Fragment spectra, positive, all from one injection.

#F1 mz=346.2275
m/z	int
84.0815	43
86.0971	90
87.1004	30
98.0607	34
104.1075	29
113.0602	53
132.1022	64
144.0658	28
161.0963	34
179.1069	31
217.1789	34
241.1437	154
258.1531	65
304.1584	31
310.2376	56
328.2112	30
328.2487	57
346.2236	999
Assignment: Small ions: 144.0658 C6H10NO3+, 132.1022 C6H14NO2+, 113.0602 C6H9O2+, 104.1075 C5H14NO+, 98.0607 C5H8NO+, 86.0971 C5H12N+, 84.0815 C5H10N+. Commonly read as 104.1075 (choline), 84.0815 (lysine or pipecolate immonium), though other structures fit. tR 3.9 min.

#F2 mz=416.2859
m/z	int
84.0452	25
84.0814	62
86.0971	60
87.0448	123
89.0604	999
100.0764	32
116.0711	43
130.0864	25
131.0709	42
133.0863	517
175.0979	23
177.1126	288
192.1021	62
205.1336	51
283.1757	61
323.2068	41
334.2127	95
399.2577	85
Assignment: Likely formula C18H38O9 ([M+NH4]+, ion C18H42NO9+). tR 4.0 min.
Possible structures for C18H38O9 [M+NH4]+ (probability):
3,6,9,12,15,18,21,24-octaoxahexacosan-1-ol, CCOCCOCCOCCOCCOCCOCCOCCOCCO: 22%
none of these: 78%
Assigned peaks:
m/z 87.0448 C4H7O2+
m/z 89.0604 C4H9O2+
m/z 131.0709 C6H11O3+
m/z 133.0863 C6H13O3+
m/z 177.1126 C8H17O4+
m/z 192.1021 C11H14NO2+
m/z 283.1757 C12H27O7+
m/z 323.2068 C15H31O7+ loss of C3H11NO2

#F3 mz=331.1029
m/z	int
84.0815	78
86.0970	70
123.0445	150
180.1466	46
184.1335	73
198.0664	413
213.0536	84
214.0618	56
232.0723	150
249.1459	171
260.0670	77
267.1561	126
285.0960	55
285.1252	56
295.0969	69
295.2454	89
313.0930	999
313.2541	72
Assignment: Precursor loses H2O to 313.0930. Small ions: 123.0445 C7H7O2+, 86.0970 C5H12N+, 84.0815 C5H10N+. Formula candidates: C15H15N4O5+, score 0.09. tR 4.1 min.

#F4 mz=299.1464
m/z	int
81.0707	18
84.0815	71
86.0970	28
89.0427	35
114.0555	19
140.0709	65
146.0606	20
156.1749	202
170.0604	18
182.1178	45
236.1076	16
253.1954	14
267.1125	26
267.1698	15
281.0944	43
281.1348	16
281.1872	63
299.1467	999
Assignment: Small ions: 140.0709 C7H10NO2+, 86.0970 C5H12N+, 84.0815 C5H10N+, 81.0707 C6H9+. Commonly read as 84.0815 (lysine or pipecolate immonium), though other structures fit. Formula candidates: C10H23N2O8+, score 0.30. tR 4.1 min.

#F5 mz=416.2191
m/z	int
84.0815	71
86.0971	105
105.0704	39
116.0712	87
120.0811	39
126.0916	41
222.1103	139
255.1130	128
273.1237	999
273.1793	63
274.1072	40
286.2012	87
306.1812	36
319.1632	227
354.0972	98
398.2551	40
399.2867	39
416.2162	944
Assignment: Small ions: 116.0712 C5H10NO2+, 86.0971 C5H12N+, 84.0815 C5H10N+. tR 4.2 min.

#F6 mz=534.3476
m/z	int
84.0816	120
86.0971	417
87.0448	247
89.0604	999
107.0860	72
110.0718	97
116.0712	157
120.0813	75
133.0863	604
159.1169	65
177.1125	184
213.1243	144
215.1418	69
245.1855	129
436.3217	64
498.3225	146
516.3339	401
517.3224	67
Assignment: Small ions: 159.1169 C12H15+, 133.0863 C6H13O3+, 120.0813 C8H10N+, 116.0712 C5H10NO2+, 107.0860 C8H11+, 89.0604 C4H9O2+, 87.0448 C4H7O2+, 86.0971 C5H12N+, 84.0816 C5H10N+. Commonly read as 133.0863 (polyethylene glycol unit), 89.0604 (polyethylene glycol unit), 86.0971 (leucine or isoleucine immonium), though other structures fit. tR 4.2 min.

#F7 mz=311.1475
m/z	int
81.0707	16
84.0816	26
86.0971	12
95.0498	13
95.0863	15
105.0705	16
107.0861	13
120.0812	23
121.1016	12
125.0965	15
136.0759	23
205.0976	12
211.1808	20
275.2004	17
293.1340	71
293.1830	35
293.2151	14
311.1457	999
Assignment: Small ions: 136.0759 C8H10NO+, 125.0965 C8H13O+, 121.1016 C9H13+, 120.0812 C8H10N+, 107.0861 C8H11+, 105.0705 C8H9+, 95.0863 C7H11+, 95.0498 C6H7O+, 86.0971 C5H12N+, 84.0816 C5H10N+, 81.0707 C6H9+. Commonly read as 136.0759 (tyrosine immonium), 120.0812 (phenylalanine immonium), 86.0971 (leucine or isoleucine immonium), though other structures fit. tR 4.3 min.

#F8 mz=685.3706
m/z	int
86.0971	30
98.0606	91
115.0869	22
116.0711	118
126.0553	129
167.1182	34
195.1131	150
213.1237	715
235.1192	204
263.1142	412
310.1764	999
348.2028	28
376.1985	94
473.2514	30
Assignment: Small ions: 126.0553 C6H8NO2+, 116.0711 C5H10NO2+, 98.0606 C5H8NO+. tR 4.3 min.

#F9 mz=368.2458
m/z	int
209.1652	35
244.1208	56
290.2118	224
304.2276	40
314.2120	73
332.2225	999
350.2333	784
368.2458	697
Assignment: Likely formula C20H33NO5 ([M+H]+, ion C20H34NO5+). tR 4.4 min.
Possible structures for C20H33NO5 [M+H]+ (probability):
CC1C(O)C=CC2CC(C(O)CCCCCCC(O)CC(=O)O)C=CN21 (in silico): 12%
none of these: 88%
Assigned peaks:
m/z 290.2118 C18H28NO2+ loss of C2H6O3
m/z 304.2276 C19H30NO2+ loss of CH2O2 + H2O
m/z 314.2120 C20H28NO2+ loss of 3 H2O
m/z 332.2225 C20H30NO3+ loss of 2 H2O
m/z 350.2333 C20H32NO4+ loss of H2O
m/z 368.2458 C20H34NO5+ (precursor)

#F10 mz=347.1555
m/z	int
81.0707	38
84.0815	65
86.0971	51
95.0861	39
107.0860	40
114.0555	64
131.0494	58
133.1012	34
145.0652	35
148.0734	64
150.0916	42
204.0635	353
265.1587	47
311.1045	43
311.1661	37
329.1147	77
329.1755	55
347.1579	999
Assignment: Small ions: 150.0916 C9H12NO+, 133.1012 C10H13+, 114.0555 C5H8NO2+, 107.0860 C8H11+, 95.0861 C7H11+, 86.0971 C5H12N+, 84.0815 C5H10N+, 81.0707 C6H9+. Commonly read as 84.0815 (lysine or pipecolate immonium), though other structures fit. tR 4.4 min.

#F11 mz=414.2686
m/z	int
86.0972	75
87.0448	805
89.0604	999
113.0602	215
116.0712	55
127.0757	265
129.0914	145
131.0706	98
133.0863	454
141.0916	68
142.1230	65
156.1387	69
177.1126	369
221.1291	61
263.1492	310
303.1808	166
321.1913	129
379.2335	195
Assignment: Best ion formula, uncertain: C18H40NO9+. This scan alone may not settle the call. tR 4.4 min.
Assigned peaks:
m/z 87.0448 C4H7O2+
m/z 89.0604 C4H9O2+
m/z 113.0602 C6H9O2+
m/z 127.0757 C7H11O2+
m/z 129.0914 C7H13O2+
m/z 131.0706 C6H11O3+
m/z 133.0863 C6H13O3+
m/z 141.0916 C8H13O2+
m/z 156.1387 C9H18NO+
m/z 177.1126 C8H17O4+
m/z 303.1808 C15H27O6+
m/z 321.1913 C15H29O7+ loss of C3H11NO2
m/z 379.2335 C18H35O8+ loss of H2O + NH3

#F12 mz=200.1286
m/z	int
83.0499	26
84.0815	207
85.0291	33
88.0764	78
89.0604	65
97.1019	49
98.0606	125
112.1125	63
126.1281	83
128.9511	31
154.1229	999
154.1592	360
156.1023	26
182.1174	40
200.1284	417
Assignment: Likely formula C10H17NO3 ([M+H]+, ion C10H18NO3+). tR 4.4 min.
Assigned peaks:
m/z 84.0815 C5H10N+
m/z 88.0764 C4H10NO+
m/z 89.0604 C4H9O2+
m/z 97.1019 C7H13+
m/z 98.0606 C5H8NO+
m/z 112.1125 C7H14N+ loss of C3H4O3
m/z 126.1281 C8H16N+ loss of C2H2O3
m/z 154.1229 C9H16NO+ loss of CH2O2
m/z 182.1174 C10H16NO2+ loss of H2O
m/z 200.1284 C10H18NO3+ (precursor)

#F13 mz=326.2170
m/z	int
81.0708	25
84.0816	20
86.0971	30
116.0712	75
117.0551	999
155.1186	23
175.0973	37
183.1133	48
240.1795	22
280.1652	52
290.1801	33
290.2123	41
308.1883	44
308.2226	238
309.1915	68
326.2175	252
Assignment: Formula candidates: C14H32NO7+, score 0.65. Assuming C14H32NO7+: assigned ions: 309.1915 C14H29O7+, 117.0551 C5H9O3+. tR 4.4 min.

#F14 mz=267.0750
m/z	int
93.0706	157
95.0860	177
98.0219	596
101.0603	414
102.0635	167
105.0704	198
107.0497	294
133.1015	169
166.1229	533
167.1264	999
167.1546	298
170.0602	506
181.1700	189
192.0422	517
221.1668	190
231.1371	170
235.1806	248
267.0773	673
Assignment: Composition C13H12N2NaO3+; not identified further. This scan alone may not settle the call. tR 4.5 min.

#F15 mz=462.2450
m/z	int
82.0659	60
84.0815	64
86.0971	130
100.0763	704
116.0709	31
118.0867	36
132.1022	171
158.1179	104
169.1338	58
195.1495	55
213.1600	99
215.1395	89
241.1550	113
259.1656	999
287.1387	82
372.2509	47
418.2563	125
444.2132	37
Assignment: Precursor loses CO2 to 418.2563, C8H13NO5 to 259.1656. Small ions: 158.1179 C8H16NO2+, 132.1022 C6H14NO2+, 100.0763 C5H10NO+, 86.0971 C5H12N+, 84.0815 C5H10N+, 82.0659 C5H8N+. Formula candidates: C20H36N3O9+, score 0.32. tR 4.5 min.

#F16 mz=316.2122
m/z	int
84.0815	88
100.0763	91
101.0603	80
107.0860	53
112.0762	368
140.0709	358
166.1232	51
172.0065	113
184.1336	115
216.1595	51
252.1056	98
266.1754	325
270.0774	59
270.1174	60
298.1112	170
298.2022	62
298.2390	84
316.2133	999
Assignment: Likely formula C16H29NO5 ([M+H]+, ion C16H30NO5+). tR 4.5 min.
Assigned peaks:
m/z 84.0815 C5H10N+
m/z 100.0763 C5H10NO+
m/z 101.0603 C5H9O2+
m/z 107.0860 C8H11+
m/z 112.0762 C6H10NO+
m/z 140.0709 C7H10NO2+
m/z 166.1232 C10H16NO+
m/z 184.1336 C10H18NO2+
m/z 216.1595 C11H22NO3+
m/z 266.1754 C15H24NO3+ loss of CH6O2
m/z 298.2022 C16H28NO4+ loss of H2O
m/z 316.2133 C16H30NO5+ (precursor)

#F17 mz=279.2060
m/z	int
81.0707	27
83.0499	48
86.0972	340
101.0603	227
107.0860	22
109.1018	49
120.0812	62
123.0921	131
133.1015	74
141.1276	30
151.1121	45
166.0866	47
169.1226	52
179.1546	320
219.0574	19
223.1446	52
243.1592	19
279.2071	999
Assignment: Best ion formula, uncertain: C16H27N2O2+. This scan alone may not settle the call. tR 4.6 min.
Assigned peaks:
m/z 81.0707 C6H9+
m/z 83.0499 C5H7O+
m/z 86.0972 C5H12N+
m/z 101.0603 C5H9O2+
m/z 107.0860 C8H11+
m/z 109.1018 C8H13+
m/z 120.0812 C8H10N+
m/z 123.0921 C7H11N2+
m/z 133.1015 C10H13+
m/z 141.1276 C9H17O+
m/z 151.1121 C10H15O+
m/z 166.0866 C9H12NO2+
m/z 169.1226 C10H17O2+
m/z 179.1546 C11H19N2+
m/z 223.1446 C12H19N2O2+ loss of C4H8
m/z 279.2071 C16H27N2O2+ (precursor)

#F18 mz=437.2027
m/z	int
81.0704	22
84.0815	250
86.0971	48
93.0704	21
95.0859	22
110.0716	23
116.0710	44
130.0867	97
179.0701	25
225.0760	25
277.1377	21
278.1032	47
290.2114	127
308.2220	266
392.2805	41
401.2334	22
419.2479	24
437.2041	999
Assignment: Best ion formula, uncertain: C23H30N2NaO5+. This ion alone may not settle the call. tR 4.6 min.
Assigned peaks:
m/z 81.0704 C6H9+
m/z 84.0815 C5H10N+
m/z 86.0971 C5H12N+
m/z 93.0704 C7H9+
m/z 95.0859 C7H11+
m/z 116.0710 C5H10NO2+
m/z 130.0867 C6H12NO2+
m/z 179.0701 C10H11O3+
m/z 225.0760 C11H13O5+
m/z 278.1032 C14H16NO5+
m/z 290.2114 C18H28NO2+
m/z 437.2041 C23H30N2NaO5+ (precursor)

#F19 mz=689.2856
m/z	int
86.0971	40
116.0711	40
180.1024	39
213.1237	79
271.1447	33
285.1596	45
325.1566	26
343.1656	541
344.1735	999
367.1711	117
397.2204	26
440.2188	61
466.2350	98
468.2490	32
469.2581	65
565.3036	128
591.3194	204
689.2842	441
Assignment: Formula candidates: C33H45N4O10S+, score 0.15. tR 4.8 min.

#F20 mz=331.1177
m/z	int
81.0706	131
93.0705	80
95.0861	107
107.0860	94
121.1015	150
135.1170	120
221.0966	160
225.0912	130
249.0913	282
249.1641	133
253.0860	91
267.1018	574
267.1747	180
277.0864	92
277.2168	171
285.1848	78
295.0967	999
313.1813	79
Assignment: Likely formula C18H18O6 ([M+H]+, ion C18H19O6+). This scan alone may not settle the call. tR 4.9 min.
Assigned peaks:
m/z 81.0706 C6H9+
m/z 93.0705 C7H9+
m/z 95.0861 C7H11+
m/z 107.0860 C8H11+
m/z 121.1015 C9H13+
m/z 135.1170 C10H15+
m/z 221.0966 C16H13O+
m/z 225.0912 C15H13O2+
m/z 249.0913 C17H13O2+ loss of CH6O4
m/z 253.0860 C16H13O3+ loss of C2H6O3
m/z 267.1018 C17H15O3+ loss of CH2O2 + H2O
m/z 277.0864 C18H13O3+ loss of 3 H2O
m/z 295.0967 C18H15O4+ loss of 2 H2O

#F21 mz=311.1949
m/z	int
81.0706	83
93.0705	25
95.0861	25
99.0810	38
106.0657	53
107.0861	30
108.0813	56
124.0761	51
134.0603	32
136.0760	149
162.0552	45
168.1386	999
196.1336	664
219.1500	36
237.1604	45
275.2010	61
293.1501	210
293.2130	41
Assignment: Small ions: 136.0760 C8H10NO+, 108.0813 C7H10N+, 106.0657 C7H8N+, 81.0706 C6H9+. tR 5.0 min.

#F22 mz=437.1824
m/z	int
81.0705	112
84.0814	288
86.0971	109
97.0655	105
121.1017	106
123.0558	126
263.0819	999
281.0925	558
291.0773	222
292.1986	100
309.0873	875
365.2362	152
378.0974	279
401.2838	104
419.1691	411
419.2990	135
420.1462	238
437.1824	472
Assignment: Likely formula C23H24N4O5 ([M+H]+, ion C23H25N4O5+). tR 5.0 min.
Possible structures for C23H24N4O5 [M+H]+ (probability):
NCCCCC(NC(=O)c1cc2c([nH]c3ccccc32)c(-c2ccc(CO)o2)n1)C(=O)O (in silico): 24%
none of these: 76%
Assigned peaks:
m/z 81.0705 C6H9+
m/z 84.0814 C5H10N+
m/z 86.0971 C5H12N+
m/z 97.0655 C6H9O+
m/z 121.1017 C9H13+
m/z 123.0558 C6H7N2O+
m/z 263.0819 C16H11N2O2+
m/z 281.0925 C16H13N2O3+
m/z 291.0773 C17H11N2O3+
m/z 309.0873 C17H13N2O4+
m/z 437.1824 C23H25N4O5+ (precursor)

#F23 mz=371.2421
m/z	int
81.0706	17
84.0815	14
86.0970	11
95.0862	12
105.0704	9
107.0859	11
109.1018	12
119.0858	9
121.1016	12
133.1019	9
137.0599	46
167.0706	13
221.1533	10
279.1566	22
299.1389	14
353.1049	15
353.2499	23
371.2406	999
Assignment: Small ions: 133.1019 C10H13+, 121.1016 C9H13+, 119.0858 C9H11+, 109.1018 C8H13+, 107.0859 C8H11+, 105.0704 C8H9+, 95.0862 C7H11+, 86.0970 C5H12N+, 84.0815 C5H10N+, 81.0706 C6H9+. Commonly read as 86.0970 (leucine or isoleucine immonium), 84.0815 (lysine or pipecolate immonium), though other structures fit. tR 5.0 min.

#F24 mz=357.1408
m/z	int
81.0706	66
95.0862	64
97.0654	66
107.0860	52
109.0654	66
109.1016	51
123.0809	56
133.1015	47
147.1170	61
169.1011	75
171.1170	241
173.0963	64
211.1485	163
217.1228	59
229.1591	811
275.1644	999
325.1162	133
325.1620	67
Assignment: Best ion formula, uncertain: C17H22N2NaO5+. This ion alone may not settle the call. tR 5.1 min.
Assigned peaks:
m/z 81.0706 C6H9+
m/z 95.0862 C7H11+
m/z 97.0654 C6H9O+
m/z 107.0860 C8H11+
m/z 109.0654 C7H9O+
m/z 109.1016 C8H13+
m/z 123.0809 C8H11O+
m/z 133.1015 C10H13+
m/z 147.1170 C11H15+
m/z 169.1011 C13H13+
m/z 171.1170 C13H15+
m/z 173.0963 C12H13O+
m/z 211.1485 C16H19+
m/z 217.1228 C14H17O2+
m/z 229.1591 C16H21O+
m/z 325.1162 C16H18N2NaO4+ loss of CH4O

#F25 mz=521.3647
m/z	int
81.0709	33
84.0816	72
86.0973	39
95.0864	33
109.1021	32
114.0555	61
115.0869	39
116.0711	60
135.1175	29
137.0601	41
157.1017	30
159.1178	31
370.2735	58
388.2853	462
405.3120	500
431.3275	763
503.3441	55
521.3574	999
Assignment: Small ions: 116.0711 C5H10NO2+, 115.0869 C5H11N2O+, 114.0555 C5H8NO2+, 86.0973 C5H12N+, 84.0816 C5H10N+. tR 5.2 min.

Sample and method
Organism or sample type: Mus musculus
Mass spectrometer: Q Exactive
Preparation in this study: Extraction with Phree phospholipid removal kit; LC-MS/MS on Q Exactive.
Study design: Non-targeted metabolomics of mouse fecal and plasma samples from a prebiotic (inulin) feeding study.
Extract: Phree phospholipid removal kit
Material: feces
Treatment: inulin prebiotic
Title: Plasma and Fecal Samples
Tags: metabolomics, plasma
Accession: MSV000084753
